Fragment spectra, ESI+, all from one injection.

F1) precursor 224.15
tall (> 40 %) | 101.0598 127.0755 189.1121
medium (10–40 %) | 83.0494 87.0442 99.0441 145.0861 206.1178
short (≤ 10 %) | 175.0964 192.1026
Not annotated. RT 3.6 min.

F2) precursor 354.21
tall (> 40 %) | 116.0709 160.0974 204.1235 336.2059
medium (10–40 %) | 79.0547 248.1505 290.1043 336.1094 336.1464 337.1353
By mass alone: 160.0974 C7H14NO3+, 116.0709 C5H10NO2+, 79.0547 C6H7+. RT 3.1 min.

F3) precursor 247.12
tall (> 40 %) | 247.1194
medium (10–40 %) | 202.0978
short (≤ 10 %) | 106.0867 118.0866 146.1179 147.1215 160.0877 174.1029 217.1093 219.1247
By mass alone: 174.1029 C10H12N3+, 160.0877 C9H10N3+, 146.1179 C7H16NO2+, 118.0866 C5H12NO2+, 106.0867 C4H12NO2+. RT 1.2 min.

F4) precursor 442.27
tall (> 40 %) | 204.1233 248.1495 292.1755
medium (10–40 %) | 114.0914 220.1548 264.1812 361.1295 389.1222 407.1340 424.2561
By mass alone: 114.0914 C6H12NO+. RT 3.7 min.

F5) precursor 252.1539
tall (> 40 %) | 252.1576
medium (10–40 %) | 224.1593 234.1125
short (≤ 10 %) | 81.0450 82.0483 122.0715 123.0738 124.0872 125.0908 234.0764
By mass alone: 124.0872 C6H10N3+, 122.0715 C6H8N3+, 81.0450 C4H5N2+. RT 1.4 min.

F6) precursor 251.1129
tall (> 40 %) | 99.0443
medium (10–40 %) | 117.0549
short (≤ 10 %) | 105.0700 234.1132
By mass alone: 117.0549 C5H9O3+, 99.0443 C5H7O2+. RT 3.4 min.

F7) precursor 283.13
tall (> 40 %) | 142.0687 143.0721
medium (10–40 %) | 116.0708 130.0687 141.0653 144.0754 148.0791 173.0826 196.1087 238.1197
Possibly a dimer of the ion at 142.0687. By mass alone: 173.0826 C9H9N4+, 116.0708 C5H10NO2+. RT 1.3 min.

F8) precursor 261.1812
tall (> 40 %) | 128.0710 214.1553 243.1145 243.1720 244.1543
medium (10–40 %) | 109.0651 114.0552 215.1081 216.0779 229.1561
By mass alone: 128.0710 C6H10NO2+, 114.0552 C5H8NO2+, 109.0651 C7H9O+. RT 3.5 min.

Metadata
Source given for the study: environmental samples
Acquired on: Q Exactive
Run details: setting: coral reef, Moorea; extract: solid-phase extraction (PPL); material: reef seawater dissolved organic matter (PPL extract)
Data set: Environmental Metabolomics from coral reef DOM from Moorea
